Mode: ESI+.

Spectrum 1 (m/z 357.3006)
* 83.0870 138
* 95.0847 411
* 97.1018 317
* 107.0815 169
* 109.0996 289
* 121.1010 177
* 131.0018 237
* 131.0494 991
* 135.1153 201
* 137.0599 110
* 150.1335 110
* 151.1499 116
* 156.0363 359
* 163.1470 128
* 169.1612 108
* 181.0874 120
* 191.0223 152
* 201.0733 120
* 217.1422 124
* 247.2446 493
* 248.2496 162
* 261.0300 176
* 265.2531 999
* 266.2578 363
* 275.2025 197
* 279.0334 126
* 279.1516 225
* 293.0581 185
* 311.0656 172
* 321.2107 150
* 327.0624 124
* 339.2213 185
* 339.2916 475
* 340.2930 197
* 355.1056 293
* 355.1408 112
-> Ion formula C21H41O4+; adduct and structure open. Retention 426 s.

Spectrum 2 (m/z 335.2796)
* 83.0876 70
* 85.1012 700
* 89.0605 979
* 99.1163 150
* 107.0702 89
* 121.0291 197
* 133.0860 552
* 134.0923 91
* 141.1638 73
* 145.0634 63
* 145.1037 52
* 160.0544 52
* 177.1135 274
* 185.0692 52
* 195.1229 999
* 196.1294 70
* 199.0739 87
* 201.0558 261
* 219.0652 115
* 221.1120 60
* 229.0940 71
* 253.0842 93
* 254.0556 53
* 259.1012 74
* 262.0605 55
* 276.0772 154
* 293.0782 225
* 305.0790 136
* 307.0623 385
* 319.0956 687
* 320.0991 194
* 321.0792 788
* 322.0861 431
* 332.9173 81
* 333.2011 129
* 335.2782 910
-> Best ion formula, uncertain: C18H39O5+. A better scan would help confirm this. Retention 405 s.

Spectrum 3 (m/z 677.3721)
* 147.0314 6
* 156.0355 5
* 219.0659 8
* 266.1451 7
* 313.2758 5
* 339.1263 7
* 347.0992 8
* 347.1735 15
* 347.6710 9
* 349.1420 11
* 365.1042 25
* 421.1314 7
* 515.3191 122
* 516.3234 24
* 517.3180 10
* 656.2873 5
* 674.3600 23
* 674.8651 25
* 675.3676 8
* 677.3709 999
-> Best ion formula, uncertain: C31H58NaO14+. Retention 412 s.
Peak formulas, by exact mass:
  517.3180 C30H45O7+
  515.3191 C25H48NaO9+
  421.1314 C15H26NaO12+
  339.1263 C11H24NaO10+
  219.0659 C12H11O4+

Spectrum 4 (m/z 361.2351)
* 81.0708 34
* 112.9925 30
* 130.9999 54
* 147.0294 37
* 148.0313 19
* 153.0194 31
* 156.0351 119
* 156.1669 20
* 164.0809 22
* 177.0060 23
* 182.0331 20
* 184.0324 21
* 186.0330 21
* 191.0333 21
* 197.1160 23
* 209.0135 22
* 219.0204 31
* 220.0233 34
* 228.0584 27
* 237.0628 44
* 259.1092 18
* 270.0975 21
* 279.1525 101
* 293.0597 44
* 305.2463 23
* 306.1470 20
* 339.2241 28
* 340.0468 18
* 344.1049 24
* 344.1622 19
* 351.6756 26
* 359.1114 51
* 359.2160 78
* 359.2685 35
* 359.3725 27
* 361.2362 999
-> Best ion formula, uncertain: C20H34NaO4+. A better scan would help confirm this. Retention 426 s.

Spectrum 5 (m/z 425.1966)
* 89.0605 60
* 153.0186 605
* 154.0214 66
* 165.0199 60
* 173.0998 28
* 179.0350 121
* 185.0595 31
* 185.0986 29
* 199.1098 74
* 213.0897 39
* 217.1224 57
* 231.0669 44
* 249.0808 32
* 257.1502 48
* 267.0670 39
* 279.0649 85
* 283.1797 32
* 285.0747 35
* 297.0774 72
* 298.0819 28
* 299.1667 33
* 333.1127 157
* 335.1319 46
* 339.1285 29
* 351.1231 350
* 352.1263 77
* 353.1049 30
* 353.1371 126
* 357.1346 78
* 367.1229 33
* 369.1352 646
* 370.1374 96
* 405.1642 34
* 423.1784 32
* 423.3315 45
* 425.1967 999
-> Likely formula C25H28O6 ([M+H]+, ion C25H29O6+). Retention 416 s.

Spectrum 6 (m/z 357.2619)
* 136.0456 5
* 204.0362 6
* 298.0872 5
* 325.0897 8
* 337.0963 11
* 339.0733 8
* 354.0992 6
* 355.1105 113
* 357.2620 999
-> Best ion formula, uncertain: C18H38NaO5+. Another ion of the same compound would help confirm this. Retention 410 s.

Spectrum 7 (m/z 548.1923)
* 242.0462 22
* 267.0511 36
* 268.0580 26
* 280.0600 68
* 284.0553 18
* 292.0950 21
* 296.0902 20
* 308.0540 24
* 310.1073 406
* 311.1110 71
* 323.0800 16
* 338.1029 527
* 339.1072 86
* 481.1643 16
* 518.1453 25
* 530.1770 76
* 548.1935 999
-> Tentatively COc1cc(C2Oc3ccc4c(=O)c5c(O)cc6c(c5n(C)c4c3OC2CO)C=CC(C)(C)O6)cc(OC)c1O or a related isomer (C30H29NO9, [M+H]+). Retention 415 s.
Candidates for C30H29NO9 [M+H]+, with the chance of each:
  COc1cc(C2Oc3ccc4c(=O)c5c(O)cc6c(c5n(C)c4c3OC2CO)C=CC(C)(C)O6)cc(OC)c1O (31%)
  other (69%)
Peak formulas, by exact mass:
  548.1935 C30H30NO9+ precursor
  518.1453 C28H24NO9+ loss of C2H6
  338.1029 C19H16NO5+
  310.1073 C18H16NO4+
  280.0600 C16H10NO4+
  267.0511 C12H11O7+

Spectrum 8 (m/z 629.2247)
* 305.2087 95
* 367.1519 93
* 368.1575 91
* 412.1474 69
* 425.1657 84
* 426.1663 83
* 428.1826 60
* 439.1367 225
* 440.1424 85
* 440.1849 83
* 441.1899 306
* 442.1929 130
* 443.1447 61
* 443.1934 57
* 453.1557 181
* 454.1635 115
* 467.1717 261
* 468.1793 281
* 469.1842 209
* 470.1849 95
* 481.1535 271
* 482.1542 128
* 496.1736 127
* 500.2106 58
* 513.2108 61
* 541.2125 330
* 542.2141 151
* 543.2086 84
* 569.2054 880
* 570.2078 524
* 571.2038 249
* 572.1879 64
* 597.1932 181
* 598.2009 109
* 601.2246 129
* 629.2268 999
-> Best ion formula, uncertain: C33H33N4O9+. Retention 429 s.

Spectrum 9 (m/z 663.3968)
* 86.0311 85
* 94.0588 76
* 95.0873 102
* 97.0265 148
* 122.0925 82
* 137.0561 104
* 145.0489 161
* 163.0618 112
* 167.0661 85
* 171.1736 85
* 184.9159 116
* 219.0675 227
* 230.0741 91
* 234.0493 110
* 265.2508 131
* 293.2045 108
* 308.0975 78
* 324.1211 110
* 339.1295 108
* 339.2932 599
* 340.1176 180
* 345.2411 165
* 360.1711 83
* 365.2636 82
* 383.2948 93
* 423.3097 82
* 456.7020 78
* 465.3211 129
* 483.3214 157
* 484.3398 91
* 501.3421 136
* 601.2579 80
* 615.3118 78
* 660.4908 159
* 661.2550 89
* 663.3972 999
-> Best ion formula, uncertain: C33H59O13+. A better scan would help confirm this. Retention 427 s.

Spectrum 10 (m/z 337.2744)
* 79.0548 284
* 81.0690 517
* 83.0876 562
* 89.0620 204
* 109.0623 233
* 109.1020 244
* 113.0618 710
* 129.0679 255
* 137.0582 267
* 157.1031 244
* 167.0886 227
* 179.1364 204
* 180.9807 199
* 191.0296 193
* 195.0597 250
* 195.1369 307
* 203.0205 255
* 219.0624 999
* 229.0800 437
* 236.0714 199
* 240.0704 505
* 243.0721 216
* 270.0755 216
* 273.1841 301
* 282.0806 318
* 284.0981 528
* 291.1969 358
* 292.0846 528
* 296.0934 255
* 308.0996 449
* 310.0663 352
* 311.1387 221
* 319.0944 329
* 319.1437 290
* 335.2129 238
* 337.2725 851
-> Best ion formula, uncertain: C21H37O3+. Much of the strong signal is not assigned to this ion. Retention 425 s.

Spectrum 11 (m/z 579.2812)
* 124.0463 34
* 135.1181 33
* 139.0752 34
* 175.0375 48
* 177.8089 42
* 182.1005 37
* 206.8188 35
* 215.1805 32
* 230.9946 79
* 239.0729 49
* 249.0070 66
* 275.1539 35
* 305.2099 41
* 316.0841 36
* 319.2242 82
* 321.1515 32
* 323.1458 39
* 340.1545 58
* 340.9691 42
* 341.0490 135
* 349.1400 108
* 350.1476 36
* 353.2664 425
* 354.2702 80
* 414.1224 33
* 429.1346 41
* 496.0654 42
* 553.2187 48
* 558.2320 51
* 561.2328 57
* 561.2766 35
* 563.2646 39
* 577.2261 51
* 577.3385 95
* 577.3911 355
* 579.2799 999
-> A weak lead: SQMG 16:0, C25H48O11S, [M+Na]+. Retention 430 s.

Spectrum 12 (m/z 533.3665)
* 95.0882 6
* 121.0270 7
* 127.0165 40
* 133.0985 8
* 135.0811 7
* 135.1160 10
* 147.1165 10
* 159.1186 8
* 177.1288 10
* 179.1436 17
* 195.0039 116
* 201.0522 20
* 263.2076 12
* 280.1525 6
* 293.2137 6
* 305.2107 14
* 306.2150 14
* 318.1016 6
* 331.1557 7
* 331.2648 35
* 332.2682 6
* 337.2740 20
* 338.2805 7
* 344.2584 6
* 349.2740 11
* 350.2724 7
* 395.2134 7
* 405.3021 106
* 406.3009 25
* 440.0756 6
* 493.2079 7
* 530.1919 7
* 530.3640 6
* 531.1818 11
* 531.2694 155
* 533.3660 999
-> Best ion formula, uncertain: C26H54NaO9+. Another ion of the same compound would help confirm this. Retention 424 s.

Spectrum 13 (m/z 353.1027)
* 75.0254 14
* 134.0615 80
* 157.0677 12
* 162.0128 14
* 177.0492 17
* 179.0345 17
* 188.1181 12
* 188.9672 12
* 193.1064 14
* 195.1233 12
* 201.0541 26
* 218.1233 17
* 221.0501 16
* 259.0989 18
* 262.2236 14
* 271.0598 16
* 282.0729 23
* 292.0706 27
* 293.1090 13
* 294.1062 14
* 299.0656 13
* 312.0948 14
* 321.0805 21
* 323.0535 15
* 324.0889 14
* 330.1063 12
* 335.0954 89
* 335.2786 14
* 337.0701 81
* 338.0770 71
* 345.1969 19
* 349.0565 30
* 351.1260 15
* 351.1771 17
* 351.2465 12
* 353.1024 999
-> Best ion formula, uncertain: C20H17O6+. Retention 422 s.

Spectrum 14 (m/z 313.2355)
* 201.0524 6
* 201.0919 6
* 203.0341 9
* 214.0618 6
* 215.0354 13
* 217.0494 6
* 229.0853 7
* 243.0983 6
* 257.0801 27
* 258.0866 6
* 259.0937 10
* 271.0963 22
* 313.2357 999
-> Ion formula C16H34NaO4+; adduct and structure open. Another ion of the same compound would help confirm this. Retention 405 s.

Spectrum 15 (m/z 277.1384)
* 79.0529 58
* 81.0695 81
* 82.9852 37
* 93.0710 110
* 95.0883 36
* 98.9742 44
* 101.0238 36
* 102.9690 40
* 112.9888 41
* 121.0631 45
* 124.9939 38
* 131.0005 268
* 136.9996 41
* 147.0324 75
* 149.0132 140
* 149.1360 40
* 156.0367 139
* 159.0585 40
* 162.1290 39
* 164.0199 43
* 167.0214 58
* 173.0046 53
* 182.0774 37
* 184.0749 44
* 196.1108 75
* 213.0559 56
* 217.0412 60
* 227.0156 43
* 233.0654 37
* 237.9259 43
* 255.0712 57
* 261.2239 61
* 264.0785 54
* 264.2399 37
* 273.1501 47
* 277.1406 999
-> By mass alone: 101.0238 C4H5O3+, 81.0695 C6H9+. No confident formula. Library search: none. Retention 417 s.

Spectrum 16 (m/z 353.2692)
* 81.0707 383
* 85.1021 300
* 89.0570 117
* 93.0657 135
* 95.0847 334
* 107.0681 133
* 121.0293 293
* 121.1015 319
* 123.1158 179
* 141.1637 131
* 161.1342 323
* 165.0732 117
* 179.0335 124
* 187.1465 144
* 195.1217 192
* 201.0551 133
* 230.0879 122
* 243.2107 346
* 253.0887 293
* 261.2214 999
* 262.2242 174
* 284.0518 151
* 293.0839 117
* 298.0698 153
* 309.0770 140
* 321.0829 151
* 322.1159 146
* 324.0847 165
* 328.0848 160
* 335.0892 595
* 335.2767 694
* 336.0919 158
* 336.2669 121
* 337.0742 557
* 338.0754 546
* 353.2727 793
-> Best ion formula, uncertain: C21H37O4+. Retention 418 s.

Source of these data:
Organism: Citrus sinensis
Instrument: maXis 4G
Study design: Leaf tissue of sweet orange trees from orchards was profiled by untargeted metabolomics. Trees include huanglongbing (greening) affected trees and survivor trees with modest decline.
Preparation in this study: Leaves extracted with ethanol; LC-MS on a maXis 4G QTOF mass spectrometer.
Extract: ethanol
Material: leaf
Method: maXis 4G LC-MS
Project: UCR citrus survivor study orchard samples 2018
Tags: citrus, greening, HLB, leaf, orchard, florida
